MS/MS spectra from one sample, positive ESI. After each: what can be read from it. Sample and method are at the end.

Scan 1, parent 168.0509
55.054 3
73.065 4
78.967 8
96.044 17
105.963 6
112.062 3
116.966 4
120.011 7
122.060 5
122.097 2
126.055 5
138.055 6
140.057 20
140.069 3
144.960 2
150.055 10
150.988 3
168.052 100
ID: Likely formula C5H5N5O2 ([M+H]+, ion C5H6N5O2+). Observed at 3.4 min.

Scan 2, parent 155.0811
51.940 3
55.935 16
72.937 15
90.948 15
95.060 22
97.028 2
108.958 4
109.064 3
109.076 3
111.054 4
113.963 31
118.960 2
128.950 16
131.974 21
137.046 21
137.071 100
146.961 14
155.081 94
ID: Likely formula C7H10N2O2 ([M+H]+, ion C7H11N2O2+). Observed at 3.0 min.

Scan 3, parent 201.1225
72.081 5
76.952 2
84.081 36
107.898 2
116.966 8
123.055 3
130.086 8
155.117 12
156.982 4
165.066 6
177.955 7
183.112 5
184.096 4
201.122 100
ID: Likely formula C9H16N2O3 ([M+H]+, ion C9H17N2O3+). Class: Carboxylic acids and derivatives. Observed at 3.0 min.
Chance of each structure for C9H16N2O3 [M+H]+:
2-(piperidine-2-carbonylamino)propanoic acid, CC(NC(=O)C1CCCCN1)C(=O)O, p=0.10
something else, p=0.90
Assigned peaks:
72.081 = C4H10N+
84.081 = C5H10N+
123.055 = C6H7N2O+
130.086 = C6H12NO2+
155.117 = C8H15N2O+
183.112 = C9H15N2O2+
184.096 = C9H14NO3+
201.122 = precursor

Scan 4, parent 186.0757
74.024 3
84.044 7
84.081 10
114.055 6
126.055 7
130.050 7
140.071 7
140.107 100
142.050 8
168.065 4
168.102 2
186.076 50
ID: Composition C8H12NO4+; not identified further. Observed at 2.8 min.

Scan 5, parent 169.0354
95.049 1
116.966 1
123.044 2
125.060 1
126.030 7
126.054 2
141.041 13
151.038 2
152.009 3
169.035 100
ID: [M+H]+ of C5H4N4O3; best candidate, uncertain: Uric acid, O=c1[nH]c(=O)c2[nH]c(O)nc2[nH]1. Class: Imidazopyrimidines. Observed at 2.9 min.
Chance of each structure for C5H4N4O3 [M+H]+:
Uric acid, O=c1[nH]c(=O)c2[nH]c(O)nc2[nH]1, p=0.66
2,4-dihydro-1H-pyrazolo[4,3-d]pyrimidine-3,5,7-trione, O=c1[nH]c(=O)c2[nH][nH]c(=O)c2[nH]1, p=0.09
something else, p=0.25
Assigned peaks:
126.030 = C4H4N3O2+
141.041 = C4H5N4O2+
169.035 = precursor

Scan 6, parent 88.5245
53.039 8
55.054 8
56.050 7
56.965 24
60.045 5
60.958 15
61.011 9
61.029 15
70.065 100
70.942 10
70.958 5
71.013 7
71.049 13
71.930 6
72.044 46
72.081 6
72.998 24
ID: Unassigned. Observed at 3.5 min.

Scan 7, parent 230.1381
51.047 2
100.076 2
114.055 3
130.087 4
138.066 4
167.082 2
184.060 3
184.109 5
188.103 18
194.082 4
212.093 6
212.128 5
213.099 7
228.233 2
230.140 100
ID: Tentative composition C11H20NO4+. Observed at 2.8 min.

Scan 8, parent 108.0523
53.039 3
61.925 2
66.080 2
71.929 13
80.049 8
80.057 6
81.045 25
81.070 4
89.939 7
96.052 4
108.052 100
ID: Precursor loses CO to 80.057. Observed at 2.9 min.

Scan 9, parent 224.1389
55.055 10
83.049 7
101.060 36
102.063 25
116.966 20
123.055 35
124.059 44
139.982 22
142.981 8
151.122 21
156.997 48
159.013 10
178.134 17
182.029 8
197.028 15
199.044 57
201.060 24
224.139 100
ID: Tentative composition C11H18N3O2+. This spectrum alone may not be enough to confirm it. Observed at 2.8 min.

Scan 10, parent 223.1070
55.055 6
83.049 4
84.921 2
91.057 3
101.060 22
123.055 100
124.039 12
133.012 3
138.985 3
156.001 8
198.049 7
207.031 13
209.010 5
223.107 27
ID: [M]+ of C11H15N2O3; a weak lead is 5-(3-carbamoylpyridin-1-ium-1-yl)pentanoic acid, NC(=O)c1ccc[n+](CCCCC(=O)O)c1 or something close to it. Observed at 3.4 min.
Chance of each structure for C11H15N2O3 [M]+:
5-(3-carbamoylpyridin-1-ium-1-yl)pentanoic acid, NC(=O)c1ccc[n+](CCCCC(=O)O)c1, p=0.34
5-(4-carbamoylpyridin-1-ium-1-yl)pentanoic acid, NC(=O)c1cc[n+](CCCCC(=O)O)cc1, p=0.09
something else, p=0.57
Assigned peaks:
55.055 = C4H7+
83.049 = C5H7O+
101.060 = C5H9O2+
123.055 = C6H7N2O+
124.039 = C6H6NO2+
223.107 = precursor

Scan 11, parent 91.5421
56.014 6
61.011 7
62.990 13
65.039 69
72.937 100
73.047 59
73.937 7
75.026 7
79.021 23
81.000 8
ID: Unknown. Observed at 3.0 min.

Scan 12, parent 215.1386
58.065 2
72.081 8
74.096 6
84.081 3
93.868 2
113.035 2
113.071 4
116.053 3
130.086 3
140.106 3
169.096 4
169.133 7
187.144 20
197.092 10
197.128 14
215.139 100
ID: Likely formula C10H18N2O3 ([M+H]+, ion C10H19N2O3+). Observed at 2.8 min.
Assigned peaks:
58.065 = C3H8N+
72.081 = C4H10N+
74.096 = C4H12N+
84.081 = C5H10N+
113.035 = C4H5N2O2+
113.071 = C5H9N2O+
130.086 = C6H12NO2+
140.106 = C8H14NO+
169.096 = C8H13N2O2+
169.133 = C9H17N2O+
187.144 = C9H19N2O2+
197.128 = C10H17N2O2+
215.139 = precursor

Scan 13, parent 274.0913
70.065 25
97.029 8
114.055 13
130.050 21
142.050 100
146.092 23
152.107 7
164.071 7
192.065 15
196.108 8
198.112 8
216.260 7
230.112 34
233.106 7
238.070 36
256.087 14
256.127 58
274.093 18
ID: Tentative composition C11H16NO7+. Observed at 2.8 min.
Assigned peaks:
70.065 = C4H8N+
97.029 = C5H5O2+
114.055 = C5H8NO2+
130.050 = C5H8NO3+
142.050 = C6H8NO3+
152.107 = C9H14NO+
164.071 = C9H10NO2+
192.065 = C10H10NO3+
238.070 = C11H12NO5+
274.093 = precursor

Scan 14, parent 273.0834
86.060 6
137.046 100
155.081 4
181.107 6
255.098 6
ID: The ion at 137.046 would be the monomer if this is a proton-bound dimer. Small ions: 137.046 C5H5N4O+, 86.060 C4H8NO+. Observed at 3.0 min.

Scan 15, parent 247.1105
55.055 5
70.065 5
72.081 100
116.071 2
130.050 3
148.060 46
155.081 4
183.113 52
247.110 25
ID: Small ions: 72.081 C4H10N+. Observed at 2.8 min.

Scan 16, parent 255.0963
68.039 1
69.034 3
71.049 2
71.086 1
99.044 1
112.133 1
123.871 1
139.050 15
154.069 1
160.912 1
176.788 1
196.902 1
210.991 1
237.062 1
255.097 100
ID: Small ions: 139.050 C6H7N2O2+, 99.044 C5H7O2+, 71.086 C5H11+, 71.049 C4H7O+, 69.034 C4H5O+. Observed at 2.9 min.

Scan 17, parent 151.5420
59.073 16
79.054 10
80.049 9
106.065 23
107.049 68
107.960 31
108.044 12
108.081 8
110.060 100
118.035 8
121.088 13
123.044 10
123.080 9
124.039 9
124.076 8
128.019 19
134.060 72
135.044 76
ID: Unassigned. Observed at 2.8 min.

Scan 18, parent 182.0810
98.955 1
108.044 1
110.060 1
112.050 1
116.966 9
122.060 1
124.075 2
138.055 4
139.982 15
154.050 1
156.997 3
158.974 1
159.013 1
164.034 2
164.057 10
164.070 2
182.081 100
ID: Tentative composition C9H12NO3+. Observed at 2.9 min.

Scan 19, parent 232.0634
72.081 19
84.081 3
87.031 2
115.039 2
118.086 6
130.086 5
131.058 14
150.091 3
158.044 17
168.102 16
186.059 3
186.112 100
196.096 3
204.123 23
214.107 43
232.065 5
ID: Small ions: 158.044 C6H8NO4+, 118.086 C5H12NO2+, 72.081 C4H10N+. Observed at 2.9 min.

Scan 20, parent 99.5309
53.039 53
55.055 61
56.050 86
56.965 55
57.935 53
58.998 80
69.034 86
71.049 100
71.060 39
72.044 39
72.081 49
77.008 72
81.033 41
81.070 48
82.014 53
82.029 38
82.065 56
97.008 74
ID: Unassigned. Observed at 3.0 min.

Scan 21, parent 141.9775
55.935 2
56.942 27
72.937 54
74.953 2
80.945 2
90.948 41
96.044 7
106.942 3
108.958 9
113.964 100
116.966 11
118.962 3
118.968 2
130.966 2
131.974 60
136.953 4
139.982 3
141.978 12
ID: Likely inorganic or metal-containing ion. Observed at 3.0 min.

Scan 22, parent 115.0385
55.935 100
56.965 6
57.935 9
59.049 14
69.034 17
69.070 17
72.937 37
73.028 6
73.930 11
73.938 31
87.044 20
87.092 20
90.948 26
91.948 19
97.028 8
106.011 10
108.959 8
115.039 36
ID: Composition C5H7O3+; not identified further. This scan alone may not settle the call. Much of the strong signal is not assigned to this ion. Observed at 3.0 min.

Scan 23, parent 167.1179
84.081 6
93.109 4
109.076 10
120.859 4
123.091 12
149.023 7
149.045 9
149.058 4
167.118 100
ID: Tentative composition C9H15N2O+. This scan alone may not settle the call. Observed at 2.9 min.

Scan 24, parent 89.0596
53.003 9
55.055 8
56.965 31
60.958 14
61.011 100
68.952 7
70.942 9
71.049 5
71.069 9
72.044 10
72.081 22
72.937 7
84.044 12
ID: Tentative composition C4H9O2+. This scan alone may not settle the call. Much of the strong signal is not assigned to this ion. Observed at 3.3 min.

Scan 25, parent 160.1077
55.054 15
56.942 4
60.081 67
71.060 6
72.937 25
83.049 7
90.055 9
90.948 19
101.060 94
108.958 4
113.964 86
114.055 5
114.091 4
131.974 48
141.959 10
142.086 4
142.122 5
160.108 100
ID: Tentative composition C6H14N3O2+. This scan alone may not settle the call. Observed at 2.8 min.

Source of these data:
Source: Homo sapiens
Extract: lyophilized
Treatment: vegan diet
Material: stool
Method: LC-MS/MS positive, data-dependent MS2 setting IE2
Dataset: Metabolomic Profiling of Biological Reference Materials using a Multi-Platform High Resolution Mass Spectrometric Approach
